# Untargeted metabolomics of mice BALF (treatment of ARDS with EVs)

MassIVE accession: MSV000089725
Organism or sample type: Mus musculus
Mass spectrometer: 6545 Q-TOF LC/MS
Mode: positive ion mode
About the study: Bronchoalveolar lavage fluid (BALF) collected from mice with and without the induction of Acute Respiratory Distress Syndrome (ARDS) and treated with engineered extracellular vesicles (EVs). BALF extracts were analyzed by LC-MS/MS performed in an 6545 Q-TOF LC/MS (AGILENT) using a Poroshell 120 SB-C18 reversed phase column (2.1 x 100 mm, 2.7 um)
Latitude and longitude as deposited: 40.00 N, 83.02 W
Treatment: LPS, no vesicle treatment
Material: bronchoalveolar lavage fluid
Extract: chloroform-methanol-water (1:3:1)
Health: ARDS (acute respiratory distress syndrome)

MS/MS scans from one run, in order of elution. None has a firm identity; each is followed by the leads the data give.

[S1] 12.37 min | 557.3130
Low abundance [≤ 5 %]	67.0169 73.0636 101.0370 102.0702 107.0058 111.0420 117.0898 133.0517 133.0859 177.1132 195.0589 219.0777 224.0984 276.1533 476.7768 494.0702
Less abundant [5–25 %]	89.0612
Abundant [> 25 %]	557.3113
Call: Not annotated.

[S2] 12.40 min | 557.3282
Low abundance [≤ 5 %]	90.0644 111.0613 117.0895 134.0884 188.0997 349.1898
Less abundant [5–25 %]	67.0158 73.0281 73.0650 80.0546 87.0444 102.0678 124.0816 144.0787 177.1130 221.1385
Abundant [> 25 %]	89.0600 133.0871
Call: Unassigned.

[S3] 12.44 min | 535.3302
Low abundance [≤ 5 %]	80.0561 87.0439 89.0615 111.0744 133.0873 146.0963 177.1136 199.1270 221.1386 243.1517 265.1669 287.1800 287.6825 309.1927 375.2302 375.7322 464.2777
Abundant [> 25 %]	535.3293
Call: No annotation.

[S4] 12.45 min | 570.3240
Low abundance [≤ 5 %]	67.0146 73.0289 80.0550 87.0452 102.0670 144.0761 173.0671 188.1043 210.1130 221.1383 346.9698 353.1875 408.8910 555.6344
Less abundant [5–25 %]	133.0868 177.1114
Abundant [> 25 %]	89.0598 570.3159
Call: Unknown.

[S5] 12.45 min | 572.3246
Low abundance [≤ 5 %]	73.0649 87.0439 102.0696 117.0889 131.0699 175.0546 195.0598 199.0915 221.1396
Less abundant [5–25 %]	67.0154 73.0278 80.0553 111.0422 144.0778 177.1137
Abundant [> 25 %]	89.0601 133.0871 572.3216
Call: Not annotated.

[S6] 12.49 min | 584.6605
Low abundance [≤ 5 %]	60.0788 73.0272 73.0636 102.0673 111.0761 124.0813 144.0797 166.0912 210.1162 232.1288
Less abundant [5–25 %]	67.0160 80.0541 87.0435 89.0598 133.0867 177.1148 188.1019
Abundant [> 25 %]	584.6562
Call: No annotation.

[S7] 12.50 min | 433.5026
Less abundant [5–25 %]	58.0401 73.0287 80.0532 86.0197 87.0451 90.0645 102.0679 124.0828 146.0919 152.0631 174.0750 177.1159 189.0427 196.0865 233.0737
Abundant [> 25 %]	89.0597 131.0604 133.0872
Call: Not annotated.

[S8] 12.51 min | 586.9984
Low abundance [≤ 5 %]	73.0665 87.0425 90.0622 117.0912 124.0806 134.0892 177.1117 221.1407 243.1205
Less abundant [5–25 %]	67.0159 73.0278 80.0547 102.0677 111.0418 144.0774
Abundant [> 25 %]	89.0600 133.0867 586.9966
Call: No annotation.

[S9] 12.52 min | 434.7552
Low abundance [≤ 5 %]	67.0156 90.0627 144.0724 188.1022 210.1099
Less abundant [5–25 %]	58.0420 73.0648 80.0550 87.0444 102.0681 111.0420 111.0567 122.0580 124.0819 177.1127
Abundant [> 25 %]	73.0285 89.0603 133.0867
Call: No confident match or formula.

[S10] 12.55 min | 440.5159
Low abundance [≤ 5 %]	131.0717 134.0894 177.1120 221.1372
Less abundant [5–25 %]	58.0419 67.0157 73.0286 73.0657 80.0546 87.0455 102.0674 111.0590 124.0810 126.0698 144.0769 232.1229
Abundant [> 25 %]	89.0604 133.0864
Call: Not annotated.

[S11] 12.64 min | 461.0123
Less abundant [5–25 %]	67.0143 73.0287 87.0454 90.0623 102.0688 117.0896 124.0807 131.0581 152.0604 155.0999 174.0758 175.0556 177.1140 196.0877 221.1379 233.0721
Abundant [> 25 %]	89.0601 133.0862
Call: No annotation.

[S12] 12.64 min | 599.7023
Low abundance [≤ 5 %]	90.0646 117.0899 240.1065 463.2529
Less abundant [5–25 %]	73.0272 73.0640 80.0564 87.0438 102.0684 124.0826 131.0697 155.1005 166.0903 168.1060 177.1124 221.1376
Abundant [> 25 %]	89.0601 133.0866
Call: Not annotated.

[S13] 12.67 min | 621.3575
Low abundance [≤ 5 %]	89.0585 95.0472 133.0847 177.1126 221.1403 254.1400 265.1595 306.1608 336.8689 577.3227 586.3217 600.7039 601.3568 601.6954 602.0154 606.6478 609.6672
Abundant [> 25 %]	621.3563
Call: Mass differences fit H2O + NH3 to 586.3217.

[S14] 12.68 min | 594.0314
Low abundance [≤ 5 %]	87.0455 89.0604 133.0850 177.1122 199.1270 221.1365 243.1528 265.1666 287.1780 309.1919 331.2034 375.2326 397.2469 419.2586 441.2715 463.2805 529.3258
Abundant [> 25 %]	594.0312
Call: Unassigned.

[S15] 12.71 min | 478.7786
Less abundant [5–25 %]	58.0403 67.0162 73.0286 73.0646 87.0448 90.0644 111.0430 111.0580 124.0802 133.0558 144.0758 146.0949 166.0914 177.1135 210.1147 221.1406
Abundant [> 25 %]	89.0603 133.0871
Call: Unknown.

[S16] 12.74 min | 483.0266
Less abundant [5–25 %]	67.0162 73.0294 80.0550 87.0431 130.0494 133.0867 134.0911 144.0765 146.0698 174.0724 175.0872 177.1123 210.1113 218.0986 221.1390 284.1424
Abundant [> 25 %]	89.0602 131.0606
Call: No annotation.

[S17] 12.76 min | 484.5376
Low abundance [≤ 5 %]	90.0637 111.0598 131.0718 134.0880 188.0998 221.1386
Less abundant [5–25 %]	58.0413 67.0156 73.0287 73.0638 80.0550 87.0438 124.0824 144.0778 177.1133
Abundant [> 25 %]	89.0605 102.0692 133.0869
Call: No annotation.

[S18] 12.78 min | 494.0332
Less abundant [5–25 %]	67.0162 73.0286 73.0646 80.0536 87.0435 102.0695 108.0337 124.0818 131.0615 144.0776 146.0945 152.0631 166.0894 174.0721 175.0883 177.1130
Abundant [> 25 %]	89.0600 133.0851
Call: No annotation.

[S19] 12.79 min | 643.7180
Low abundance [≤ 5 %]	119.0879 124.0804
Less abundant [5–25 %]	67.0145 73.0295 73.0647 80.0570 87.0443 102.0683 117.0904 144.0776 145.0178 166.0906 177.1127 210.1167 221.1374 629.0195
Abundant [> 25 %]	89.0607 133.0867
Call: Unknown.

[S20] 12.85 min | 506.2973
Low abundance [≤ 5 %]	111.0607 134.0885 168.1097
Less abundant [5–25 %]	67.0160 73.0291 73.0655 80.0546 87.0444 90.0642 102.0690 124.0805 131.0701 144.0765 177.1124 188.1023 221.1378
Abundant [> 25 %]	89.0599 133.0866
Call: No confident match or formula.

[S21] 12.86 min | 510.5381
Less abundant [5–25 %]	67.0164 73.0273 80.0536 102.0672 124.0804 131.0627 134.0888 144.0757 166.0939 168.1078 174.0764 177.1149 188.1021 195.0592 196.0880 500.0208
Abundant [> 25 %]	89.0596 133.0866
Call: Not annotated.

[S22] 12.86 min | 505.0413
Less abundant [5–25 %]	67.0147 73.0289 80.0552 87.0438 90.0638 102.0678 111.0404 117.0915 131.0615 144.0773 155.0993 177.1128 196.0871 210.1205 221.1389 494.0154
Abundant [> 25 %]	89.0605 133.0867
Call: No confident match or formula.

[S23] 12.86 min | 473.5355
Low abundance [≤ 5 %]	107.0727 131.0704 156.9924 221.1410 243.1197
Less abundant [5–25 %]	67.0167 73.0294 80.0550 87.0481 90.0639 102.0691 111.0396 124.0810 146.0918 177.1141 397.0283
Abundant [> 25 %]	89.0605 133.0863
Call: No confident match or formula.

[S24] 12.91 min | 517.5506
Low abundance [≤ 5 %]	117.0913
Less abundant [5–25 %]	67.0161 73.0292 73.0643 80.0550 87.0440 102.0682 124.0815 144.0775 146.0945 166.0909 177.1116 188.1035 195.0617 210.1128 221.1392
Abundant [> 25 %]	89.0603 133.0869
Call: No confident match or formula.

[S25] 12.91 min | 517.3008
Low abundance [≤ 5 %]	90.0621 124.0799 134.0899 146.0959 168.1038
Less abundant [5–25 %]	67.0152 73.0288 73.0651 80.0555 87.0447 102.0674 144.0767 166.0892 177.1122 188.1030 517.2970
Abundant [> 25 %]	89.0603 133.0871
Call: No confident match or formula.
